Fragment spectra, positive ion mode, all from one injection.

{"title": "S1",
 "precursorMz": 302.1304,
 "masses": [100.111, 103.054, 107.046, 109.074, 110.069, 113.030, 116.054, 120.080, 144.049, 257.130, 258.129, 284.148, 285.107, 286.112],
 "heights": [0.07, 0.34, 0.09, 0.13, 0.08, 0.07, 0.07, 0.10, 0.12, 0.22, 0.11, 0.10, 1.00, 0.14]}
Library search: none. Candidate ion formulas, none certain: C16H20N3OS+, score 0.88. The first would be C16H19N3OS as [M+H]+. Assuming C16H20N3OS+: peaks explained: 285.107 C16H17N2OS+, 144.049 C6H10NOS+, 120.080 C8H10N+, 109.074 C6H9N2+, 103.054 C8H7+, 100.111 C6H14N+. Observed at 598 s.

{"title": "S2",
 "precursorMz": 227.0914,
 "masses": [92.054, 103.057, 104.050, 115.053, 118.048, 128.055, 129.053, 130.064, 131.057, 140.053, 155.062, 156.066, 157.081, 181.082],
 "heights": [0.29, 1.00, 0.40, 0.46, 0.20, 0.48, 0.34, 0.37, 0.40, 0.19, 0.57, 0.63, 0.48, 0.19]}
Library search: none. Formula: undetermined. Fragments with one fitting formula: 118.048 C4H8NO3+. Observed at 593 s.

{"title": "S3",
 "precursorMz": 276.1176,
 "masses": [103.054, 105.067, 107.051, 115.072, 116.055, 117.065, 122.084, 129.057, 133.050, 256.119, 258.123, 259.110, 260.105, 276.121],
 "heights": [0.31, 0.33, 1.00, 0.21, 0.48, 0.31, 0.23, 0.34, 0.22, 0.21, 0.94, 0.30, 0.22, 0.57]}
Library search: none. Formula: undetermined. Observed at 536 s.

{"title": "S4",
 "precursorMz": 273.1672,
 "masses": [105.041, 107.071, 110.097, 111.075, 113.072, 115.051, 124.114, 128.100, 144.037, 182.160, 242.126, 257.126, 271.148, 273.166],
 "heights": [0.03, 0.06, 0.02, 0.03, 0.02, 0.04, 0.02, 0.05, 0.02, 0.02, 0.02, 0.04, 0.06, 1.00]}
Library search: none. Formula: undetermined. Precursor loses CH5N to 242.126. Fragments with one fitting formula: 110.097 C7H12N+. Observed at 548 s.

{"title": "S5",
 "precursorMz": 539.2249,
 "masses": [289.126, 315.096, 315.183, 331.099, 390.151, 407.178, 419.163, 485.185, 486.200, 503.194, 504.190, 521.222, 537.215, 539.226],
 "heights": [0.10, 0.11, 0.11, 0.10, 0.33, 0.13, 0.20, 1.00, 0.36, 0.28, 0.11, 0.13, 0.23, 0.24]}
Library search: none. Formula: undetermined. Precursor loses H2O + NH3 to 504.190. Observed at 618 s.

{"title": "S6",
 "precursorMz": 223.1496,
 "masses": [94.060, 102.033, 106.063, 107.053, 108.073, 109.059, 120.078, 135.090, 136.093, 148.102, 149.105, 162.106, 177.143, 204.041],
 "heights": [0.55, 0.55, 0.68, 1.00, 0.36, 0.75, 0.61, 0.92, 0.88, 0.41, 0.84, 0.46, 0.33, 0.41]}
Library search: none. Formula: undetermined. Observed at 575 s.

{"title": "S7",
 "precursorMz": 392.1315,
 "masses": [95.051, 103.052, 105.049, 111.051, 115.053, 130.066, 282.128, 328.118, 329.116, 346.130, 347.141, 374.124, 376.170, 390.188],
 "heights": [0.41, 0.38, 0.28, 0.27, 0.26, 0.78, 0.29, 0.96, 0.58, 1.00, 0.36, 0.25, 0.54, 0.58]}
Fragments: 374.124 C19H20NO7+, 346.130 C18H20NO6+, 328.118 C18H18NO5+, 130.066 C9H8N+, 115.053 C9H7+, 103.052 C8H7+. Tentative composition C19H22NO8+. (p = 0.84). Observed at 680 s.
Candidates for C19H21NO8 [M+H]+, with the chance of each: 29% EiM07-16884, CCCc1cc(=O)oc2cc(OCC(=O)NC(CCC(=O)O)C(=O)O)ccc12; 71% not listed

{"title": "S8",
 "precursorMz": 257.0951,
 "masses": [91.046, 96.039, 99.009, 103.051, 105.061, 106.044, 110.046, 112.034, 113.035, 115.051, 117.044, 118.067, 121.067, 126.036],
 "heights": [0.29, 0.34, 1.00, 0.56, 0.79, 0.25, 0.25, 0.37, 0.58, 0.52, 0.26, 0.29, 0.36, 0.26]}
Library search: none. Candidate ion formulas, none certain: C11H17N2O3S+, score 0.16. Fragments with one fitting formula: 99.009 C4H3O3+. Observed at 705 s.

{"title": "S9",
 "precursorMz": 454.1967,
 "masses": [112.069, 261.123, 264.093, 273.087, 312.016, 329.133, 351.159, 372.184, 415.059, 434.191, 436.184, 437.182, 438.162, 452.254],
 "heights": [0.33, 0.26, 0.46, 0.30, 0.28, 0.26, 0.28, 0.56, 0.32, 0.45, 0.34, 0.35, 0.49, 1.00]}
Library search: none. Formula: undetermined. Precursor loses H2O to 436.184, HF to 434.191. Observed at 630 s.

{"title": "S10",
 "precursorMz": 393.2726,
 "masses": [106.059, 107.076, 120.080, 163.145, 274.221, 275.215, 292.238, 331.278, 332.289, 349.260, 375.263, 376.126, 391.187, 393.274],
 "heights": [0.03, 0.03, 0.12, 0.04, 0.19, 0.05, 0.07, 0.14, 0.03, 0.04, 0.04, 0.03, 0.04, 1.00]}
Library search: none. Formula: undetermined. Precursor loses H2O to 375.263. Observed at 610 s.

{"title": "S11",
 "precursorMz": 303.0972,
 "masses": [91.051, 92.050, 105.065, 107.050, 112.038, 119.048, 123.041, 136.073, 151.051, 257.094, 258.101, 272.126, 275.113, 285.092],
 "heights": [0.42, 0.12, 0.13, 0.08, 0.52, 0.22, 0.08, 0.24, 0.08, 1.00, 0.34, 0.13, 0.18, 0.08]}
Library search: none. Candidate ion formulas, none certain: C12H19N2O5S+, score 0.10. Precursor loses CH2O2 to 257.094. Observed at 702 s.

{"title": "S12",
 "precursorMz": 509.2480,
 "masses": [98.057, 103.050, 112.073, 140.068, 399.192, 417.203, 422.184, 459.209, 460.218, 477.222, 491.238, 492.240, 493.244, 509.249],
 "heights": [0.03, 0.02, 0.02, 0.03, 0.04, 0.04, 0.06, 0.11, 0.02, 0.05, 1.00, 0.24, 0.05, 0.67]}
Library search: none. Formula: undetermined. Precursor loses H2O to 491.238. Observed at 691 s.

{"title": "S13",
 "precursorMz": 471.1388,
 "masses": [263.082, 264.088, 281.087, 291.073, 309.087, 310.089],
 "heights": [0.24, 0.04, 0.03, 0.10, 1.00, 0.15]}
Tentative composition C23H23N2O9+. This scan alone may not settle the call. (p = 0.80). Observed at 597 s.

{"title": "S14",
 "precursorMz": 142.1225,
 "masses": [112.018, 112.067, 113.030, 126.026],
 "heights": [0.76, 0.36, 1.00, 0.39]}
Tentative composition C8H16NO+. Much of the strong signal is not assigned to this ion. Observed at 540 s.

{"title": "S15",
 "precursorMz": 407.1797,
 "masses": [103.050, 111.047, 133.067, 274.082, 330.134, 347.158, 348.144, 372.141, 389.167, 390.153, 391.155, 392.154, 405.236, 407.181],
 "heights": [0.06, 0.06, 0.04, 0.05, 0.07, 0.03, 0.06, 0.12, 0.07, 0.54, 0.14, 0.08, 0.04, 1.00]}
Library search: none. Formula: undetermined. Precursor loses NH3 to 390.153, H2O to 389.167, H2O + NH3 to 372.141. Observed at 616 s.

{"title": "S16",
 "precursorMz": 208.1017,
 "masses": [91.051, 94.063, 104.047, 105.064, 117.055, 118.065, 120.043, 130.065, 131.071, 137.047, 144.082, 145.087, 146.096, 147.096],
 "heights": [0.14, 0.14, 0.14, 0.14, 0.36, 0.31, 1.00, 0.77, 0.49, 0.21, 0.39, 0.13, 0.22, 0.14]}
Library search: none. Formula: undetermined. Fragments with one fitting formula: 105.064 C3H9N2O2+. Observed at 583 s.

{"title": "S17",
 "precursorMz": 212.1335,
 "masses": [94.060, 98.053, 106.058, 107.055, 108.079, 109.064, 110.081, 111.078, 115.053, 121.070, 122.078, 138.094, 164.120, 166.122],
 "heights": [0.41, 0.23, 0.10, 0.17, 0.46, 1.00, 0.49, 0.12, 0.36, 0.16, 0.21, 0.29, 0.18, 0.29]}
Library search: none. Formula: undetermined. Precursor loses C3H9NO2 to 121.070. Observed at 554 s.

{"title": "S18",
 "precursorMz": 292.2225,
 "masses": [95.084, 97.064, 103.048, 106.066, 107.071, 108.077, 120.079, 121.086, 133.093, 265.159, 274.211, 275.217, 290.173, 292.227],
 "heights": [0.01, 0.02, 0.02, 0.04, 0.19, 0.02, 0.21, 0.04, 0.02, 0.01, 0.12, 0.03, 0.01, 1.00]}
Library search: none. Formula: undetermined. Precursor loses H2O to 274.211. Fragments with one fitting formula: 103.048 C3H7N2O2+. Observed at 693 s.

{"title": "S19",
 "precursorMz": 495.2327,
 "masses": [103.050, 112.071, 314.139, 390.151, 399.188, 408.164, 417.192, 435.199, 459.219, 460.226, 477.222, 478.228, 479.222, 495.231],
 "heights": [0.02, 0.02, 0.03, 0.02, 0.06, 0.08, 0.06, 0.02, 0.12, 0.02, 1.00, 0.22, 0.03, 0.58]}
Main product ions: 477.222 C27H34NaO6+, 417.192 C23H29O7+. Tentative composition C27H36NaO7+. (p = 0.58). Observed at 668 s.

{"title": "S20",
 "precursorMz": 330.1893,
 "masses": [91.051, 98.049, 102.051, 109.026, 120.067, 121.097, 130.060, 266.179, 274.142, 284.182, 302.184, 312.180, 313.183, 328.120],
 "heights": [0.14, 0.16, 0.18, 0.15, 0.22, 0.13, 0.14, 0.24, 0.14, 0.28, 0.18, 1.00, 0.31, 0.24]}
Tentative composition C16H28NO6+. Observed at 629 s.

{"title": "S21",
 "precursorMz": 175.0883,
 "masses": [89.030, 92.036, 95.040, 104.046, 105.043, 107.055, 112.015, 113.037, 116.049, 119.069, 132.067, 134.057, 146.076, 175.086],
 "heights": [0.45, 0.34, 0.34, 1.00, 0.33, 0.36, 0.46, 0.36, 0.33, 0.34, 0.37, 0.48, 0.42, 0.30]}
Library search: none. Formula: undetermined. Observed at 583 s.

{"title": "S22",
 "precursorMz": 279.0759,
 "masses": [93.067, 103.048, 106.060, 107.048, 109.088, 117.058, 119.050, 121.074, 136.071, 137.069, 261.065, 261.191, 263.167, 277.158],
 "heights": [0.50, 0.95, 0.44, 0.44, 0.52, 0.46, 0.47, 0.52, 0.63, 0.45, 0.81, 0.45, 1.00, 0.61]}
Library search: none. Formula: undetermined. Precursor loses H2O to 261.065. Fragments with one fitting formula: 103.048 C3H7N2O2+. Observed at 682 s.

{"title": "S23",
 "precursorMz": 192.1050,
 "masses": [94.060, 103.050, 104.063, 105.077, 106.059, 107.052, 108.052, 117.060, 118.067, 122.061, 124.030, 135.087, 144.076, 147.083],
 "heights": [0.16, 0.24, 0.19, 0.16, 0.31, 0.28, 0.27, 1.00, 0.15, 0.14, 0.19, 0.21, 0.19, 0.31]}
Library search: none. Formula: undetermined. Precursor loses CH3NO to 147.083. Observed at 593 s.

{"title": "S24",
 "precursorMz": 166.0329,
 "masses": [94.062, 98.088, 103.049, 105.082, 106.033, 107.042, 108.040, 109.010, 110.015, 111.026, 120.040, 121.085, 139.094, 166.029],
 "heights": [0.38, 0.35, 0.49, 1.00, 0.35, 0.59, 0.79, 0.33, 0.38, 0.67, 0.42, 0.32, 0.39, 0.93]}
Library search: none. Formula: undetermined. Fragments with one fitting formula: 103.049 C3H7N2O2+. Observed at 596 s.

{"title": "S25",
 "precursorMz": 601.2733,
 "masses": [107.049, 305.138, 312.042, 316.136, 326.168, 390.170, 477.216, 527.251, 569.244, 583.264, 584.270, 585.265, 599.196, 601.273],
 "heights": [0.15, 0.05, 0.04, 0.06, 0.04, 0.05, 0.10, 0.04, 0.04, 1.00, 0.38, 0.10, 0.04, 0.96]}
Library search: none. Candidate ion formulas, none certain: C31H41N2O10+, score 0.33. Precursor loses H2O to 583.264. Observed at 704 s.

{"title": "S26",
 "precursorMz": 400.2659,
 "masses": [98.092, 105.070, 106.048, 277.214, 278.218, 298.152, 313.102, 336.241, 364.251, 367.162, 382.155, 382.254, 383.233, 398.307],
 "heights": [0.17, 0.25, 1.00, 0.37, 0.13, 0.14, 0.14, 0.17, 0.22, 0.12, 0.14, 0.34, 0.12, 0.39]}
Main product ions: 382.254 C21H36NO5+, 277.214 C18H29O2+, 106.048 C3H8NO3+, 105.070 C8H9+. Tentative composition C21H38NO6+. (p = 0.83). Observed at 705 s.

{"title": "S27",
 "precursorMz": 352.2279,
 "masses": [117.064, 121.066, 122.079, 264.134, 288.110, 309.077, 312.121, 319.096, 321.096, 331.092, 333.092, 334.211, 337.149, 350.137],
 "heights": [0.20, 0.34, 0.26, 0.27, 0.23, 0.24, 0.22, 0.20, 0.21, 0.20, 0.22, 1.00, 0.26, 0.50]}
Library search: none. Formula: undetermined. Fragments with one fitting formula: 122.079 C4H12NO3+. Observed at 558 s.

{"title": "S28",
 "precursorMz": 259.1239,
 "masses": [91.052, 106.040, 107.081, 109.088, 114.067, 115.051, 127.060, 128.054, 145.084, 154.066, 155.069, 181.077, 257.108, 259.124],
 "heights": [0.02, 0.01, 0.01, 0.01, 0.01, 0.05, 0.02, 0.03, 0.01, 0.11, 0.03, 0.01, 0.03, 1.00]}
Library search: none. Formula: undetermined. Observed at 628 s.

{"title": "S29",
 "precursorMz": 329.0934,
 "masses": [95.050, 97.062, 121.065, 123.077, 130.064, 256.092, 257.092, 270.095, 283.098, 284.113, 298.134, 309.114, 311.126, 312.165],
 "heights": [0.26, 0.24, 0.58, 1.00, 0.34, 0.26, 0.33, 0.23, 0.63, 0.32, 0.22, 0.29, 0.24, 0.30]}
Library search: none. Candidate ion formulas, none certain: C17H17N2O3S+, score 0.37. Fragments with one fitting formula: 95.050 C6H7O+. Observed at 570 s.

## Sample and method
Sample origin: Bacillus axarquiensis
Acquired on: micrOTOF-Q II
Sample: insecticidal activity class: C; medium: A1 liquid medium; method: C18 reverse phase, ESI positive, micrOTOF-Q II; extract: ethyl acetate; material: bacterial culture extract
Study: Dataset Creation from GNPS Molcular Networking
